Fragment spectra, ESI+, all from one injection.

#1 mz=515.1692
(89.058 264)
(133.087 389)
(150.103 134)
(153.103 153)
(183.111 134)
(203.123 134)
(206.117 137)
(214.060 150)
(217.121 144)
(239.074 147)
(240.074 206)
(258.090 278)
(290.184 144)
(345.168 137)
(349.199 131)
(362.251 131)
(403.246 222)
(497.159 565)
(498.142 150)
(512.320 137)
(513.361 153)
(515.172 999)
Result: Losses from the precursor: NH3 to 498.142, H2O to 497.159. Small ions: 153.103 C8H13N2O+. Observed at 309 s.

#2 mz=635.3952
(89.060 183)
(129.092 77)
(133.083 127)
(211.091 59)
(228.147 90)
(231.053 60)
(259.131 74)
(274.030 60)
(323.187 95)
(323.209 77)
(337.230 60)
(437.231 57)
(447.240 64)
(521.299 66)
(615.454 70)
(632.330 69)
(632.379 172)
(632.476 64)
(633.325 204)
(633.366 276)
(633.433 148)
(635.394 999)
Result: Small ions: 89.060 C4H9O2+. Observed at 327 s.

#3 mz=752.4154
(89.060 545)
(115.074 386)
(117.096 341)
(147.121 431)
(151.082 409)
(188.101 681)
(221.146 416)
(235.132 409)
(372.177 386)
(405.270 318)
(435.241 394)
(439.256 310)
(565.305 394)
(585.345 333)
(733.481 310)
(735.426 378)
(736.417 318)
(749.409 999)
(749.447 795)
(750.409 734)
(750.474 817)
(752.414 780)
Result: Small ions: 89.060 C4H9O2+. Observed at 333 s.

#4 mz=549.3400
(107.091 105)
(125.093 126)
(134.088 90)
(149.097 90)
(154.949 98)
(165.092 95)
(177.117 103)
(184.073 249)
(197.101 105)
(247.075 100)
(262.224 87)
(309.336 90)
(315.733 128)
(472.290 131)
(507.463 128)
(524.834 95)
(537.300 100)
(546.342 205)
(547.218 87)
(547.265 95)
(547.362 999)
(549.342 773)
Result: Small ions: 149.097 C10H13O+. Observed at 349 s.

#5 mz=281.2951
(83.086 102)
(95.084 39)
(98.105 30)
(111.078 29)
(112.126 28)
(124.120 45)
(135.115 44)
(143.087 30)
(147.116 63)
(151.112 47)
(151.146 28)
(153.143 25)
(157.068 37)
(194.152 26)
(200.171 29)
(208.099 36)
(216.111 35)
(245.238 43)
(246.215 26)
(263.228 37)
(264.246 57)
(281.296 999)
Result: Small ions: 83.086 C6H11+. Observed at 353 s.

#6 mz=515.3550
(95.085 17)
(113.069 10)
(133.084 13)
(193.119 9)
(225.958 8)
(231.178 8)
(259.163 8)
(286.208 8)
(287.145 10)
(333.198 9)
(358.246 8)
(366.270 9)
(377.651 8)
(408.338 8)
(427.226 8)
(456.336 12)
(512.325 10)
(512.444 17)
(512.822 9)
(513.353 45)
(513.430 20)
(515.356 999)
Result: Ion formula probably C26H52NaO8+. A better scan would help confirm this. Observed at 405 s.

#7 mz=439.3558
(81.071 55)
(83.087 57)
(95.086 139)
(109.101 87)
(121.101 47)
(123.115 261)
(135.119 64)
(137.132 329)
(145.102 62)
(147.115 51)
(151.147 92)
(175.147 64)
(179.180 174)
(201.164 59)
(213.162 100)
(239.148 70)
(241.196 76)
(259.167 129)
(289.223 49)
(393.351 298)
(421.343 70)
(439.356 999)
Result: The ion is C30H47O2+. A better scan would help confirm this. Confidence 0.98. Observed at 413 s.
Peak formulas, by exact mass: m/z 81.071 C6H9+; m/z 95.086 C7H11+; m/z 109.101 C8H13+; m/z 121.101 C9H13+; m/z 137.132 C10H17+; m/z 145.102 C11H13+; m/z 151.147 C11H19+; m/z 179.180 C13H23+; m/z 201.164 C15H21+; m/z 393.351 C29H45+ (loss of CH2O2); m/z 439.356 precursor
Structure candidates for C30H48O3 [M+H-H2O]+, most likely first: Betulinic Acid, C=C(C)C1CCC2(C(=O)O)CCC3(C)C(CCC4C5(C)CCC(O)C(C)(C)C5CCC43C)C12 (32%); something else (68%)

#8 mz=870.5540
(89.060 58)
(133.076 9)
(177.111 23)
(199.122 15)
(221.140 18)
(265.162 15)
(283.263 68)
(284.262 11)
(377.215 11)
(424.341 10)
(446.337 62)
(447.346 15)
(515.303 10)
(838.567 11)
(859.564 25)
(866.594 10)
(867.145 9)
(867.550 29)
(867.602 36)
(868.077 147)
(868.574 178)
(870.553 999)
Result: Small ions: 133.076 C8H9N2+, 89.060 C4H9O2+. Observed at 434 s.
